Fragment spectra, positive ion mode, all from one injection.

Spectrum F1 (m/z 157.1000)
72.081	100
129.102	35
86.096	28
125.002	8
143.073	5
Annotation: No confident formula. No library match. It comes off at 113 s.

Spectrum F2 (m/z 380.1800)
120.081	100	C8H10N+
72.081	60	C4H10N+
219.150	49	C13H19N2O+ (C5H7NO5 lost)
247.143	10	C14H19N2O2+ (C4H7NO4 lost)
84.081	9	C5H10N+
70.065	7	C4H8N+
308.796	7
66.985	6
120.123	6
Annotation: Tentatively Val-Phe-Asp, CC(C)C(N)C(=O)NC(Cc1ccccc1)C(=O)NC(CC(=O)O)C(=O)O or a related isomer (C18H25N3O6, [M+H]+). Likely class: Polypeptides. It comes off at 74 s.
Candidates for C18H25N3O6 [M+H]+, with the chance of each: Val-Phe-Asp, CC(C)C(N)C(=O)NC(Cc1ccccc1)C(=O)NC(CC(=O)O)C(=O)O 63%; not listed 37%

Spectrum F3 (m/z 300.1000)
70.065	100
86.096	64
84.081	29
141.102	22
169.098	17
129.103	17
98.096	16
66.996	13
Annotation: Fragments with one fitting formula: 169.098 C8H13N2O2+, 141.102 C7H13N2O+, 129.103 C6H13N2O+, 98.096 C6H12N+, 86.096 C5H12N+, 84.081 C5H10N+, 70.065 C4H8N+. Ranked ion formulas (unconfirmed): C12H18N3O4S+ (92% of fragment height). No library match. It comes off at 88 s.

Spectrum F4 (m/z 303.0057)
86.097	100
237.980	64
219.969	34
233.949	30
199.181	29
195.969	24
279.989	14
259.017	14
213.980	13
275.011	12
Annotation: Likely inorganic or metal-containing ion. It comes off at 99 s.

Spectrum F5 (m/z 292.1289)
188.071	100	C11H10NO2+ (C3H8N2O2 lost)
205.097	46	C11H13N2O2+ (C3H5NO2 lost)
60.045	21	C2H6NO+
115.050	9	C4H7N2O2+ (C10H11NO2 lost)
146.059	8	C9H8NO+ (C5H10N2O3 lost)
292.128	7	C14H18N3O4+ precursor
132.081	7	C9H10N+ (C5H8N2O4 lost)
159.092	6	C10H11N2+ (C4H7NO4 lost)
Annotation: Likely NC(CO)C(=O)NC(Cc1c[nH]c2ccccc12)C(=O)O or a close isomer (C14H17N3O4, [M+H]+). Likely class: Carboxylic acids and derivatives. It comes off at 88 s.
Candidates for C14H17N3O4 [M+H]+, with the chance of each: NC(CO)C(=O)NC(Cc1c[nH]c2ccccc12)C(=O)O 72%; not listed 28%

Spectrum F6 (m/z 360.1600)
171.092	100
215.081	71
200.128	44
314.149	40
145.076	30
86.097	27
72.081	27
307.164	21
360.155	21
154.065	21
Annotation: Fragments with one fitting formula: 171.092 C11H11N2+, 145.076 C9H9N2+, 86.097 C5H12N+, 72.081 C4H10N+. No confident formula. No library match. It comes off at 93 s.

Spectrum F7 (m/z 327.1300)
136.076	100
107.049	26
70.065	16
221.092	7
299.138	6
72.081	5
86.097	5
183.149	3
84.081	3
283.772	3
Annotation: Fragments with one fitting formula: 136.076 C8H10NO+, 107.049 C7H7O+, 72.081 C4H10N+, 70.065 C4H8N+. Ranked ion formulas (unconfirmed): C13H19N4O6+ (80% of fragment height). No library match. It comes off at 109 s.

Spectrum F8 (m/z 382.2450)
110.071	100	C5H8N3+
223.155	76	C11H19N4O+ (C7H13NO3 lost)
178.134	32	C10H16N3+
251.150	29	C12H19N4O2+ (C6H13NO2 lost)
86.097	21	C5H12N+
382.245	17	C18H32N5O4+ precursor
138.066	9	C6H8N3O+
72.081	8	C4H10N+
120.081	7	C8H10N+
173.128	5	C8H17N2O2+
Annotation: Tentatively CCC(C)C(NC(=O)C(NC(=O)C(N)Cc1cnc[nH]1)C(C)CC)C(=O)O or a related isomer (C18H31N5O4, [M+H]+). Likely class: Polypeptides. It comes off at 77 s.
Candidates for C18H31N5O4 [M+H]+, with the chance of each: CC(C)CC(NC(=O)C(CC(C)C)NC(=O)C(N)Cc1cnc[nH]1)C(=O)O 16%; CCC(C)C(NC(=O)C(CC(C)C)NC(=O)C(N)Cc1cnc[nH]1)C(=O)O 8%; CCC(C)C(NC(=O)C(NC(=O)C(N)Cc1cnc[nH]1)C(C)CC)C(=O)O 8%; CCC(C)C(NC(=O)C(N)Cc1cnc[nH]1)C(=O)NC(CC(C)C)C(=O)O 6%; not listed 62%

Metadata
Sample origin: Mus musculus
Acquired on: Q Exactive
Setting: normal light:dark cycle
Treatment: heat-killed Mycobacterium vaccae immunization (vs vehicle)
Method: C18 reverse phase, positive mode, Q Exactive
Latitude and longitude as deposited: 40.10 N, 107.25 W
Time: day 48
Strain: C57BL/6N
Social defeat: SHC
Material: feces
Title: ONR Primary - Stool
Accession: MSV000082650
